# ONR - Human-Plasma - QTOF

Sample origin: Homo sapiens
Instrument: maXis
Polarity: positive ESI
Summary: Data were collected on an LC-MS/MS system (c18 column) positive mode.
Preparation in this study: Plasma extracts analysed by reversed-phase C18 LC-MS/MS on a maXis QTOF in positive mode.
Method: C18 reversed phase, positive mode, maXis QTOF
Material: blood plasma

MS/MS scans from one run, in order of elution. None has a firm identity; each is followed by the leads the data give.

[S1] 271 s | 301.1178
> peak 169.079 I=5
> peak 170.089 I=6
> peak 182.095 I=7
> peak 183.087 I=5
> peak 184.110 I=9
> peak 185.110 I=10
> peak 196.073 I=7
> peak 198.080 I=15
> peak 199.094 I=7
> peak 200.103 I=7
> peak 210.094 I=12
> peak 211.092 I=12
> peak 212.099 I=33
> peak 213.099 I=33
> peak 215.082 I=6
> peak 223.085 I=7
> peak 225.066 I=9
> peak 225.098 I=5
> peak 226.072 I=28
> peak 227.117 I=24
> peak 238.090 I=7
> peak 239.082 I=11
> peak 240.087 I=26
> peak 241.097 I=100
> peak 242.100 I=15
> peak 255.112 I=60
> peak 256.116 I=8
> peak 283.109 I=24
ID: Ion C16H17N2O4+, likely [M+H]+ of C16H16N2O4; structure open. Confidence 0.75.
Fragment ions: 182.095 C13H12N+; 184.110 C13H14N+; 196.073 C13H10NO+; 213.099 C13H13N2O+ loss of C3H4O3; 215.082 C12H11N2O2+ loss of C4H6O2; 223.085 C14H11N2O+ loss of C2H6O3; 225.066 C13H9N2O2+ loss of C3H8O2; 227.117 C14H15N2O+ loss of C2H2O3; 239.082 C14H11N2O2+ loss of C2H6O2; 241.097 C14H13N2O2+ loss of C2H4O2; 255.112 C15H15N2O2+ loss of CH2O2

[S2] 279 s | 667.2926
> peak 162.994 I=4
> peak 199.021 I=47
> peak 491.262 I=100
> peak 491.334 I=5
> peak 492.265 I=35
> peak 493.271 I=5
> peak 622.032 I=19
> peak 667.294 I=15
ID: Best ion formula, uncertain: C31H48NaO14+. Confidence 0.56.

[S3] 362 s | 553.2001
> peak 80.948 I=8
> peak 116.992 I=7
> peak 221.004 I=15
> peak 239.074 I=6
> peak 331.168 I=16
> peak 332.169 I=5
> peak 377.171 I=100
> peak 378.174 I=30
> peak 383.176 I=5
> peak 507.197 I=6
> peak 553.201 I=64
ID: Ranked ion formulas (unconfirmed): C25H33N2O12+ (score 0.31, explains 93%). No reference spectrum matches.

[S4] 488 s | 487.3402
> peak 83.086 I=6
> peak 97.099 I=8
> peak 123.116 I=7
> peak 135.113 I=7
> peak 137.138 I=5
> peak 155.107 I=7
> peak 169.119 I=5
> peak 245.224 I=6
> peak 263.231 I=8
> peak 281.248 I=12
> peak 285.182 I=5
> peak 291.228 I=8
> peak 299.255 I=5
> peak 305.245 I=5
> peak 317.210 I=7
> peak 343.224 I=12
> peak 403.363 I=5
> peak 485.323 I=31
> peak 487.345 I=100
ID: Small ions: 97.099 C7H13+, 83.086 C6H11+. No formula scored well. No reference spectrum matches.

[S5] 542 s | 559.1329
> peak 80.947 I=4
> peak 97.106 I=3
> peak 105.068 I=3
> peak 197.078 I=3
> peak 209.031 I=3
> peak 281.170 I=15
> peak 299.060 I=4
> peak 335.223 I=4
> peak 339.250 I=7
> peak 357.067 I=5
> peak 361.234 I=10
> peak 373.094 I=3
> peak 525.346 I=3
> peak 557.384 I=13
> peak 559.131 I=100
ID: Likely siloxane background ion. This scan alone may not settle the call. Confidence 0.93.

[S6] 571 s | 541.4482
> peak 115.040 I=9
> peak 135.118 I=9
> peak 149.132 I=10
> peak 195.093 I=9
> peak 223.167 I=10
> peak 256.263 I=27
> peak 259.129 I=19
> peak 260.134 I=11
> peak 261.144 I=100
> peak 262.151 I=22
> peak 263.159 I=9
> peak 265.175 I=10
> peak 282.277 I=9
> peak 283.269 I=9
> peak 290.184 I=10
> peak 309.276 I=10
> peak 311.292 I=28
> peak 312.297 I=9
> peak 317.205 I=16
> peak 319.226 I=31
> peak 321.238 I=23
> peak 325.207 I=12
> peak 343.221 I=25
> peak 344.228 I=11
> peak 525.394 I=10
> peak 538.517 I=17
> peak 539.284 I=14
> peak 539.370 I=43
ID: Small ions: 149.132 C11H17+. No formula scored well. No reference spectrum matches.
